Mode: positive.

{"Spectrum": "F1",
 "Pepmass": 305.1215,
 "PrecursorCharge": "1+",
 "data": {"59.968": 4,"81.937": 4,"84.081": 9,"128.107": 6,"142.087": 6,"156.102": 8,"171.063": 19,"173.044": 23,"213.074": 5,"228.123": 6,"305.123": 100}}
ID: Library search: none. No confident formula. Small ions: 156.102 C8H14NO2+, 142.087 C7H12NO2+, 128.107 C7H14NO+, 84.081 C5H10N+. Often a marker: 84.081 (lysine or pipecolate immonium); isomers are possible. It comes off at 86 s.

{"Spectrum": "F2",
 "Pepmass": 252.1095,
 "data": {"67.054": 3,"81.045": 2,"82.053": 8,"83.056": 3,"83.060": 3,"85.065": [13, "C5H9O+"],"86.096": 17,"87.100": 10,"90.055": 3,"93.045": 2,"95.060": 4,"96.064": 2,"110.071": [100, "C5H8N3+"],"111.068": 8,"111.075": 63,"136.062": [76, "C5H6N5+"],"166.062": [5, "C7H8N3O2+ (loss of C3H6N2O)"],"167.065": 6,"178.135": 5,"179.138": 23,"224.159": 6,"235.128": 3}}
ID: C10H14N5O3+; most likely C10H13N5O3 as [M+H]+. No structure assigned. It comes off at 87 s.

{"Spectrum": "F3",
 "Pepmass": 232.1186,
 "data": {"56.049": [20, "C3H6N+"],"57.033": [20, "C3H5O+"],"58.065": [28, "C3H8N+"],"68.049": [33, "C4H6N+"],"70.029": [16, "C3H4NO+"],"70.065": [46, "C4H8N+"],"72.937": 15,"73.052": 41,"82.065": [20, "C5H8N+"],"84.044": [38, "C4H6NO+"],"84.081": [14, "C5H10N+"],"86.060": [100, "C4H8NO+"],"90.948": 19,"94.065": [42, "C6H8N+"],"96.044": [35, "C5H6NO+"],"98.060": [23, "C5H8NO+"],"112.039": [13, "C5H6NO2+"],"112.076": [32, "C6H10NO+"],"126.055": [17, "C6H8NO2+"],"126.091": [21, "C7H12NO+"],"128.018": 14,"140.018": 31}}
ID: C10H18NO5+; most likely C10H17NO5 as [M+H]+. No structure assigned. It comes off at 89 s.

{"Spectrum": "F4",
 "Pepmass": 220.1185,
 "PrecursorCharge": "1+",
 "data": {"55.934": 9,"70.065": [42, "C4H8N+"],"72.044": 3,"72.937": 10,"73.065": [5, "C4H9O+"],"74.060": 3,"82.065": [6, "C5H8N+"],"84.081": 4,"90.948": 16,"100.039": [4, "C4H6NO2+"],"102.055": [15, "C4H8NO2+"],"102.091": [4, "C5H12NO+"],"116.964": 5,"128.071": 3,"130.086": [100, "C6H12NO2+ (loss of C3H6O3)"],"132.102": 3,"132.959": 3,"142.086": [7, "C7H12NO2+ (loss of C2H6O3)"],"145.967": 6,"160.097": [16, "C7H14NO3+ (loss of C2H4O2)"],"164.985": 3,"192.088": 2}}
ID: C9H18NO5+; most likely C9H17NO5 as [M+H]+. No structure assigned. Class: Carboxylic acids and derivatives. It comes off at 91 s.

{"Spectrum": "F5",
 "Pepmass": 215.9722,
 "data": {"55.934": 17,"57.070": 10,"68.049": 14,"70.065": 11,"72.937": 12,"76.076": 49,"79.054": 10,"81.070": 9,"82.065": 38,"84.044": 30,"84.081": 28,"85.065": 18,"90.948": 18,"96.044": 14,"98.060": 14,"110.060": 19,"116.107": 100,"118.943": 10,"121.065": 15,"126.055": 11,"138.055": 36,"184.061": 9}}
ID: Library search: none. No confident formula. It comes off at 91 s.

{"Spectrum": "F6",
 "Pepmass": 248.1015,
 "data": {"56.049": [15, "C3H6N+"],"70.065": [23, "C4H8N+"],"72.044": [21, "C3H6NO+"],"84.044": [24, "C4H6NO+"],"84.081": [17, "C5H10N+"],"86.096": [12, "C5H12N+"],"94.065": [13, "C6H8N+"],"96.081": [17, "C6H10N+"],"98.060": [16, "C5H8NO+"],"100.076": [14, "C5H10NO+"],"110.060": [12, "C6H8NO+"],"111.055": [14, "C5H7N2O+"],"112.076": [24, "C6H10NO+"],"114.091": [48, "C6H12NO+"],"124.076": [25, "C7H10NO+"],"126.055": [13, "C6H8NO2+"],"128.963": 14,"130.086": [16, "C6H12NO2+"],"142.086": [100, "C7H12NO2+"],"170.081": [13, "C8H12NO3+ (loss of C2H3N2Na)"],"188.093": [14, "C9H13N2NaO+•"],"248.101": [15, "C10H15N3NaO3+ (precursor)"]}}
ID: Ion formula probably C10H15N3NaO3+. This ion alone may not settle the call. It comes off at 91 s.

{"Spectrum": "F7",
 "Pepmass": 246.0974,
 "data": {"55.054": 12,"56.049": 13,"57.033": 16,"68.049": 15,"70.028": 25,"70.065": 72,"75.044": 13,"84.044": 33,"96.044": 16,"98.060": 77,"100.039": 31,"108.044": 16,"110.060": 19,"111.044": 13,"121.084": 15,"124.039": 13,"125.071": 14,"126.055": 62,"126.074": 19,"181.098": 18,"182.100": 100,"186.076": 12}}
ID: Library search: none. No confident formula. Precursor loses C2H4O2 to 186.076, C6H10O4 to 100.039, C6H10O5 to 84.044, C6H8O6 to 70.065. Small ions: 126.055 C6H8NO2+, 124.039 C6H6NO2+, 111.044 C6H7O2+, 108.044 C6H6NO+, 100.039 C4H6NO2+, 98.060 C5H8NO+, 84.044 C4H6NO+, 75.044 C3H7O2+, 70.065 C4H8N+, 70.028 C3H4NO+, 68.049 C4H6N+, 57.033 C3H5O+, 56.049 C3H6N+, 55.054 C4H7+. Often a marker: 84.044 (glutamate or glutamine fragment), 70.065 (proline immonium); isomers are possible. It comes off at 94 s.

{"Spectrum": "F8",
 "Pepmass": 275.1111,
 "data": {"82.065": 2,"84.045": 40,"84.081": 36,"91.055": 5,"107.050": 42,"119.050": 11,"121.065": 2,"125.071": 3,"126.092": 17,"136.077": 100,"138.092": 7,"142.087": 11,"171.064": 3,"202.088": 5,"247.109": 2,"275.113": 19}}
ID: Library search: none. No confident formula. Small ions: 91.055 C7H7+, 84.081 C5H10N+, 84.045 C4H6NO+. Often a marker: 84.081 (lysine or pipecolate immonium), 84.045 (glutamate or glutamine fragment); isomers are possible. It comes off at 95 s.

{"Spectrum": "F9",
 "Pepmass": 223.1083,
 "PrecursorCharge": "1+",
 "data": {"55.054": [7, "C4H7+"],"57.033": [11, "C3H5O+"],"57.070": 3,"67.054": 3,"74.060": [46, "C3H8NO+"],"75.044": [4, "C3H7O2+"],"79.054": 3,"81.070": [5, "C6H9+"],"91.054": 3,"93.070": [7, "C7H9+"],"94.065": [5, "C6H8N+"],"95.085": 4,"107.085": [6, "C8H11+"],"119.085": 3,"121.101": 3,"122.060": [23, "C7H8NO+"],"133.102": 2,"149.071": 3,"150.055": [100, "C8H8NO2+ (loss of C3H7NO)"],"159.092": 3,"191.082": 3,"223.108": [10, "C11H15N2O3+ (precursor)"]}}
ID: C11H15N2O3+; most likely C11H14N2O3 as [M+H]+. No structure assigned. It comes off at 95 s.

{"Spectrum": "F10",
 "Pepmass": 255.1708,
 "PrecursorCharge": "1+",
 "data": {"55.054": [20, "C4H7+"],"57.070": [19, "C4H9+"],"67.054": [20, "C5H7+"],"69.070": [13, "C5H9+"],"71.085": [12, "C5H11+"],"81.070": [29, "C6H9+"],"87.044": [10, "C4H7O2+"],"93.070": [21, "C7H9+"],"95.060": [44, "C5H7N2+"],"95.085": [30, "C7H11+"],"105.070": [9, "C8H9+"],"107.060": [11, "C6H7N2+"],"107.085": [21, "C8H11+"],"109.065": [11, "C7H9O+"],"109.076": [62, "C6H9N2+"],"121.076": [12, "C7H9N2+"],"137.071": [10, "C7H9N2O+"],"149.071": 21,"165.139": [100, "C10H17N2+ (loss of C3H6O3)"],"167.082": [15, "C8H11N2O2+ (loss of C5H12O)"],"185.092": [12, "C8H13N2O3+ (loss of C5H10)"],"255.171": [59, "C13H23N2O3+ (precursor)"]}}
ID: Ion formula probably C13H23N2O3+. A better scan would help confirm this. It comes off at 96 s.

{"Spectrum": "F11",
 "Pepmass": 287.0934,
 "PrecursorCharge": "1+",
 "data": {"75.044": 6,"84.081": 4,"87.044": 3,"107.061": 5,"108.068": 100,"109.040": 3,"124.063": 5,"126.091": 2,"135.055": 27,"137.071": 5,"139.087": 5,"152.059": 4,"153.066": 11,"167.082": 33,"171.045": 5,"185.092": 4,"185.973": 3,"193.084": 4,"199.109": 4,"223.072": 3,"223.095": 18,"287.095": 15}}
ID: Ion formula probably C11H20NaO5S+. This ion alone may not settle the call. Some main peaks are unassigned, so the spectrum may be mixed. It comes off at 99 s.

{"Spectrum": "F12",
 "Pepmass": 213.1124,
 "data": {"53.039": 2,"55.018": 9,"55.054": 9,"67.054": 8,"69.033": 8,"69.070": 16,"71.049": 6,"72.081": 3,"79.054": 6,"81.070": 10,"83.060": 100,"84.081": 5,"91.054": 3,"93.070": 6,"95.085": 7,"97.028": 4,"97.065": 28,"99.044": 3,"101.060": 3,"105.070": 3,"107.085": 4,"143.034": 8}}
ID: Composition C11H17O4+; not identified further. Some main peaks are unassigned, so the spectrum may be mixed. It comes off at 101 s.

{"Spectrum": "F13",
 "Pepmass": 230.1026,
 "data": {"56.049": [74, "C3H6N+"],"57.033": [33, "C3H5O+"],"68.049": [38, "C4H6N+"],"69.033": [8, "C4H5O+"],"72.044": [9, "C3H6NO+"],"74.060": [15, "C3H8NO+"],"80.049": [18, "C5H6N+"],"82.065": [9, "C5H8N+"],"84.044": [10, "C4H6NO+"],"86.060": [8, "C4H8NO+"],"96.044": [28, "C5H6NO+"],"98.060": [12, "C5H8NO+"],"108.011": 14,"110.060": [11, "C6H8NO+"],"120.011": 18,"126.022": 35,"126.055": [24, "C6H8NO2+"],"128.070": [14, "C6H10NO2+"],"138.022": 100,"158.081": [10, "C7H12NO3+ (loss of C3H4O2)"],"164.037": 12,"230.102": [54, "C10H16NO5+ (precursor)"]}}
ID: Composition C10H16NO5+; not identified further. A better scan would help confirm this. It comes off at 102 s.

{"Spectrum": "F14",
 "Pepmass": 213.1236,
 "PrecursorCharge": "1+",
 "data": {"55.018": 4,"55.054": 4,"67.054": 3,"69.034": [7, "C4H5O+"],"69.070": [7, "C5H9+"],"71.049": 4,"79.054": 2,"81.070": [4, "C6H9+"],"83.061": [100, "C4H7N2+"],"84.081": 4,"93.070": 2,"95.086": 3,"97.065": [12, "C6H9O+"],"99.044": 2,"101.060": 3,"143.034": 4,"213.124": [13, "C10H17N2O3+ (precursor)"]}}
ID: Ion formula probably C10H17N2O3+. It comes off at 103 s.

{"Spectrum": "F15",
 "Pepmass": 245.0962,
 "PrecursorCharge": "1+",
 "data": {"55.054": [33, "C4H7+"],"67.054": [51, "C5H7+"],"69.070": [18, "C5H9+"],"79.054": [100, "C6H7+"],"81.070": [35, "C6H9+"],"83.049": [35, "C5H7O+"],"91.054": [52, "C7H7+"],"93.070": [96, "C7H9+"],"95.049": [17, "C6H7O+"],"95.085": [42, "C7H11+"],"105.070": [17, "C8H9+"],"107.049": [20, "C7H7O+"],"107.086": [59, "C8H11+"],"109.101": [34, "C8H13+"],"111.055": [14, "C5H7N2O+"],"119.086": [42, "C9H11+"],"121.065": [12, "C8H9O+"],"125.071": [17, "C6H9N2O+"],"136.076": [13, "C8H10NO+"],"147.080": [11, "C10H11O+ (loss of H6N2O2S)"],"181.098": [49, "C9H13N2O2+ (loss of CH4OS)"],"183.102": [61, "C10H15O3+ (loss of H2N2S)"]}}
ID: C10H17N2O3S+; most likely C10H16N2O3S as [M+H]+. No structure assigned. A better scan would help confirm this. It comes off at 103 s.
Possible structures for C10H16N2O3S [M+H]+ (probability): Cyclo(L-Pro-OMet), C[S+]([O-])CCC1NC(=O)C2CCCN2C1=O 40%; other 60%

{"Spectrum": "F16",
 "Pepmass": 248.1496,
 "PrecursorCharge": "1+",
 "data": {"56.049": [23, "C3H6N+"],"57.070": [24, "C4H9+"],"67.054": [36, "C5H7+"],"68.049": [10, "C4H6N+"],"72.044": [11, "C3H6NO+"],"73.052": 12,"74.060": [48, "C3H8NO+"],"84.044": [13, "C4H6NO+"],"84.081": [64, "C5H10N+"],"85.064": [100, "C5H9O+"],"86.060": [27, "C4H8NO+"],"88.039": [10, "C3H6NO2+"],"98.060": [13, "C5H8NO+"],"104.070": [10, "C4H10NO2+"],"110.096": [14, "C7H12N+"],"114.055": [11, "C5H8NO2+"],"126.055": [14, "C6H8NO2+"],"138.091": [30, "C8H12NO+"],"142.050": 10,"144.102": [15, "C7H14NO2+"],"158.117": [14, "C8H16NO2+ (loss of C3H6O3)"],"230.103": 36}}
ID: C11H22NO5+; most likely C11H21NO5 as [M+H]+. No structure assigned. Class: Carboxylic acids and derivatives. It comes off at 103 s.

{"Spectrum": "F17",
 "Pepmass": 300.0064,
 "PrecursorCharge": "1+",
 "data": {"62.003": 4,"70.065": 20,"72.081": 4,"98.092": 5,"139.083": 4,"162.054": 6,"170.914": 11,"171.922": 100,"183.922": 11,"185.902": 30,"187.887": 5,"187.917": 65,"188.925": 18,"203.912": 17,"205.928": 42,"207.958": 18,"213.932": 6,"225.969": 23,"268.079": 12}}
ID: Likely inorganic or metal-containing ion. It comes off at 103 s.

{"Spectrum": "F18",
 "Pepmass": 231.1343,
 "data": {"56.049": [10, "C3H6N+"],"57.033": [4, "C3H5O+"],"57.053": 7,"68.049": [6, "C4H6N+"],"70.065": [9, "C4H8N+"],"72.044": [5, "C3H6NO+"],"80.049": 4,"84.081": [100, "C5H10N+"],"86.096": [4, "C5H12N+"],"89.060": [6, "C4H9O2+"],"95.060": [7, "C5H7N2+"],"107.060": [4, "C6H7N2+"],"126.022": 6,"126.091": [39, "C7H12NO+"],"128.107": [12, "C7H14NO+"],"129.103": 4,"138.022": 9,"139.025": 9,"144.979": 4,"156.979": 11,"181.098": [10, "C9H13N2O2+ (loss of CH6O2)"],"199.108": [6, "C9H15N2O3+ (loss of CH4O)"]}}
ID: Likely N,N'-Diacetyl-lysine, CC(=O)NCCCCC(NC(C)=O)C(=O)O (C10H18N2O4, [M+H]+). Class: Carboxylic acids and derivatives. It comes off at 104 s.
Possible structures for C10H18N2O4 [M+H]+ (probability): N,N'-Diacetyl-lysine, CC(=O)NCCCCC(NC(C)=O)C(=O)O 71%; other 29%

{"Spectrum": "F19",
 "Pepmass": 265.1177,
 "data": {"55.054": [33, "C4H7+"],"67.054": [62, "C5H7+"],"69.070": [21, "C5H9+"],"79.054": [89, "C6H7+"],"81.070": [38, "C6H9+"],"83.049": [67, "C5H7O+"],"85.065": [90, "C5H9O+"],"91.054": [38, "C7H7+"],"93.070": [100, "C7H9+"],"95.086": [44, "C7H11+"],"105.070": [19, "C8H9+"],"107.049": [22, "C7H7O+"],"107.086": [56, "C8H11+"],"109.101": [34, "C8H13+"],"119.086": [40, "C9H11+"],"121.065": [15, "C8H9O+"],"127.039": [22, "C6H7O3+"],"135.081": [14, "C9H11O+"],"147.081": [13, "C10H11O+"],"149.063": 15,"183.102": [71, "C10H15O3+ (loss of C3H2N2O)"],"247.101": 35}}
ID: Ion formula probably C13H17N2O4+. A better scan would help confirm this. It comes off at 105 s.
Possible structures for C13H16N2O4 [M+H]+ (probability): CC(O)C1NC(=O)C(Cc2ccc(O)cc2)NC1=O 32%; other 68%

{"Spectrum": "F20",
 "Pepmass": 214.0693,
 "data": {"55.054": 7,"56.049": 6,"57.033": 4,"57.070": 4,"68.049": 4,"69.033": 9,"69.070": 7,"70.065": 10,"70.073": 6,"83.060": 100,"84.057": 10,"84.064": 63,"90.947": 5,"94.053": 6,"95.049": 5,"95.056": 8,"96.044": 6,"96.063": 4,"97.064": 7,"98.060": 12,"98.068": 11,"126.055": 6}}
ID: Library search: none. No confident formula. Small ions: 126.055 C6H8NO2+, 98.060 C5H8NO+, 96.044 C5H6NO+, 95.049 C6H7O+, 83.060 C4H7N2+, 70.065 C4H8N+, 69.070 C5H9+, 69.033 C4H5O+, 56.049 C3H6N+, 55.054 C4H7+. It comes off at 105 s.

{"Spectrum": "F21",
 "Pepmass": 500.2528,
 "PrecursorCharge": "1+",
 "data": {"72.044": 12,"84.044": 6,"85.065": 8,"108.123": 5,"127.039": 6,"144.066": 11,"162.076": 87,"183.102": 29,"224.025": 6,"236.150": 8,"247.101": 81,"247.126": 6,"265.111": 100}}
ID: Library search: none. Candidate ion formulas, none certain: C21H42NO10S+ 0.22. Small ions: 162.076 C6H12NO4+, 144.066 C6H10NO3+, 127.039 C6H7O3+, 85.065 C5H9O+, 84.044 C4H6NO+, 72.044 C3H6NO+. It comes off at 105 s.

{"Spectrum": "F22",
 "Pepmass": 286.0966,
 "data": {"57.033": [6, "C3H5O+"],"85.028": 3,"86.096": 3,"108.011": [5, "C2H6NO2S+"],"113.060": 2,"120.011": [14, "C3H6NO2S+"],"126.022": [11, "C2H8NO3S+"],"138.022": [100, "C3H8NO3S+"],"164.038": [10, "C5H10NO3S+"],"212.058": 2,"286.095": [2, "C9H20NO7S+ (precursor)"]}}
ID: Ion formula probably C9H20NO7S+. Class: Organic sulfonic acids and derivatives. It comes off at 106 s.
Possible structures for C9H19NO7S [M+H]+ (probability): O=S(=O)(O)CCNCC(O)COCOCC1CO1 14%; other 86%

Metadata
Organism: Streptomyces coelicolor
Mass spectrometer: Orbitrap ID-X
Sample: extract: butanol; method: Orbitrap ID-X LC-MS/MS
Study: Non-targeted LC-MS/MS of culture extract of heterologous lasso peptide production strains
